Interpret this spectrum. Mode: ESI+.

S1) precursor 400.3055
large (50-100%): 400.3051 [C22H42NO5+ precursor] 244.1539 [C12H22NO4+]
medium (15-50%): 228.1954 [C13H26NO2+] 158.1173 [C8H16NO2+]
small (0-15%): 296.2578 [C18H34NO2+] 245.1572 242.2110 [C14H28NO2+] 229.1988 186.1485 [C10H20NO2+] 182.1173 [C10H16NO2+] 181.1584 [C12H21O+] 166.1587 [C11H20N+] 164.1067 [C10H14NO+] 142.1588 [C9H20N+] 140.1068 [C8H14NO+] 104.0708 [C4H10NO2+] 97.1015 [C7H13+] 95.0858 [C7H11+] 87.0444 [C4H7O2+] 86.0968 [C5H12N+] 81.0704 [C6H9+] 80.0499 [C5H6N+]
Ion formula probably C22H42NO5+. RT 4.0 min.

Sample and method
Organism: Homo sapiens
Mass spectrometer: Q Exactive
Preparation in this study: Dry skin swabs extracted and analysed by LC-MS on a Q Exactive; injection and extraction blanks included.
This injection: material: skin swab, left hip (dry swab); clinical group: post rupture; time: 16 days since placement
Title: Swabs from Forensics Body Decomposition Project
Tags: Corpse, Swab, Decomposition
Repository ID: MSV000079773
